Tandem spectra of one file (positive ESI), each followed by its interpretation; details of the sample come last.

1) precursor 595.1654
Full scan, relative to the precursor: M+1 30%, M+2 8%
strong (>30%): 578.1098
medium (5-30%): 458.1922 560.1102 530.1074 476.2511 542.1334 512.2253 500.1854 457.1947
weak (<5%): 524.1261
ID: Best ion formula, uncertain: C27H31O15+. Some main peaks are unassigned, so the spectrum may be mixed. It comes off at 2248 s. Energy setting: 35.

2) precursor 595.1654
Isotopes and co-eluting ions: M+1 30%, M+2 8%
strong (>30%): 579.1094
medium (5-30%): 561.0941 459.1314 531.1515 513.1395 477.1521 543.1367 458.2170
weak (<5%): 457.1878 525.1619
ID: Best ion formula, uncertain: C27H31O15+. This scan alone may not settle the call. Some main peaks are unassigned, so the spectrum may be mixed. It comes off at 2249 s. Energy setting: 35.

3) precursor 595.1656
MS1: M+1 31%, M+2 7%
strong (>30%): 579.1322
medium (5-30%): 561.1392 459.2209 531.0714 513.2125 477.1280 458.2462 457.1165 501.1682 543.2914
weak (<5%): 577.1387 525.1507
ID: Best ion formula, uncertain: C27H31O15+. Likely class: Flavonoids. This scan alone may not settle the call. It comes off at 2253 s. Energy setting: 35.
Peak assignments: 579.1322 = C26H27O15+ loss of CH4
Ranked candidates for C27H31O15 [M]+: Cyanidin-3-O-rutinoside, CC1OC(OCC2OC(Oc3cc4c(O)cc(O)cc4[o+]c3-c3ccc(O)c(O)c3)C(O)C(O)C2O)C(O)C(O)C1O (0.23) | CC1OC(OC2C(O)C(CO)OC(Oc3cc4c(O)cc(O)cc4[o+]c3-c3ccc(O)c(O)c3)C2O)C(O)C(O)C1O (0.03) | not listed (0.74)

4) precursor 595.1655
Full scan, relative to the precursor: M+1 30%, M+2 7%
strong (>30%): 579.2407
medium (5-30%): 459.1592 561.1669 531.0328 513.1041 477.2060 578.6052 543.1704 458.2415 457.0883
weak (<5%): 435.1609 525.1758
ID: Best ion formula, uncertain: C27H31O15+. This scan alone may not settle the call. Some main peaks are unassigned, so the spectrum may be mixed. It comes off at 2257 s. Energy setting: 35.

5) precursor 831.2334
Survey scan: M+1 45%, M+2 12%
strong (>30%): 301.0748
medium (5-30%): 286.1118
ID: Best ion formula, uncertain: C39H43O20+. This scan alone may not settle the call. It comes off at 2288 s. Energy setting: 35.

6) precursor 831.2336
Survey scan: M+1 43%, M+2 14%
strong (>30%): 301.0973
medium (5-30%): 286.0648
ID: Best ion formula, uncertain: C39H43O20+. This scan alone may not settle the call. Some main peaks are unassigned, so the spectrum may be mixed. It comes off at 2294 s. Energy setting: 35.

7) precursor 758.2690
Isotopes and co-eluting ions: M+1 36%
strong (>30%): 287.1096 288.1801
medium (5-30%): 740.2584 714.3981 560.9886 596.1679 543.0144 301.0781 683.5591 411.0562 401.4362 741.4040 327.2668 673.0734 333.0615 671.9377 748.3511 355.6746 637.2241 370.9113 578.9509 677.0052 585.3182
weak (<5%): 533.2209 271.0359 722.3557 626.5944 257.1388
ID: Formula candidates: C28H49NNaO21+ (54% of fragment height). Mass differences fit H2O to 740.2584. It comes off at 2295 s. Energy setting: 35.

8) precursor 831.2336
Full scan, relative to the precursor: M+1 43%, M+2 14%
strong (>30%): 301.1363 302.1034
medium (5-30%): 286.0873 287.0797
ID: Best ion formula, uncertain: C39H43O20+. This scan alone may not settle the call. Some main peaks are unassigned, so the spectrum may be mixed. It comes off at 2295 s. Energy setting: 35.

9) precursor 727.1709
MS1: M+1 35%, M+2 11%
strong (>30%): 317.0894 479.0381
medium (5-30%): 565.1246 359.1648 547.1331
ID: Formula candidates: C25H36N4O19P+ (100% of fragment height). It comes off at 2312 s. Energy setting: 35.

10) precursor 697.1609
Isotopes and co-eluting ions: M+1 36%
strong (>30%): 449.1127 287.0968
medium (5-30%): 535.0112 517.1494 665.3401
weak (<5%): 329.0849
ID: Formula candidates: C22H39N2O19P2+ (83% of fragment height). It comes off at 2327 s. Energy setting: 35.

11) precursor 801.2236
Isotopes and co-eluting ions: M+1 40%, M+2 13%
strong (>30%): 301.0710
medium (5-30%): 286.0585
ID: Best ion formula, uncertain: C38H41O19+. It comes off at 2335 s. Energy setting: 35.
Peak assignments: 301.0710 = C16H13O6+

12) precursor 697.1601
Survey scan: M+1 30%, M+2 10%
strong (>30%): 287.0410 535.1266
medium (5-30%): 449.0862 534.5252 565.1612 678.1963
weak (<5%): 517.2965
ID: Formula candidates: C24H34N4O18P+ (71% of fragment height). It comes off at 2360 s. Energy setting: 35.

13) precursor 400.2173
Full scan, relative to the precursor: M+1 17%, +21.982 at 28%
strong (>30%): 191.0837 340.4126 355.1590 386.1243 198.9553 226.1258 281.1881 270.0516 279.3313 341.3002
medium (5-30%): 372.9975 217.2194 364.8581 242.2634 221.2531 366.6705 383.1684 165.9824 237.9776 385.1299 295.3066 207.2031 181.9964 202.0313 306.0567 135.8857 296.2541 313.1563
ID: Mass differences fit C2H7N to 355.1590. It comes off at 2375 s. Energy setting: 35.

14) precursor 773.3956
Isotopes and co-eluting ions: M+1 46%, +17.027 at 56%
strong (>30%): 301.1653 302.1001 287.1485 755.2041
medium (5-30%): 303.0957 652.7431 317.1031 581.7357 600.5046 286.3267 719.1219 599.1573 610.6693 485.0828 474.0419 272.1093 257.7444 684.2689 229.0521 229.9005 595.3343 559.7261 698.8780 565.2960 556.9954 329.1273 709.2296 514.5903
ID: Best ion formula, uncertain: C38H61O16+. Some main peaks are unassigned, so the spectrum may be mixed. It comes off at 2377 s. Energy setting: 35.

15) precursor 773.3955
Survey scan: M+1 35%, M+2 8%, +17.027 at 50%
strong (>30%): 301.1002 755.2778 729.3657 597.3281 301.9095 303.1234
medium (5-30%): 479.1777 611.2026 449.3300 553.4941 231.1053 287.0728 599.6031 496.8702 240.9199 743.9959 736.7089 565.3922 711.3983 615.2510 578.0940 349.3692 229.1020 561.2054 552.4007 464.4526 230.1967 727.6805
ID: Best ion formula, uncertain: C38H61O16+. This scan alone may not settle the call. It comes off at 2381 s. Energy setting: 35.

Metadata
Listed for the study as a whole: Petroselinum crispum, blank sample
Instrument: LTQ-FT (Thermo Fisher Scientific)
Run details: tissue: shoot; cultivar: Paramount; treatment: greenhouse grown; organism: Petroselinum crispum
Dataset: LC-MS analysis of parsley
Accession: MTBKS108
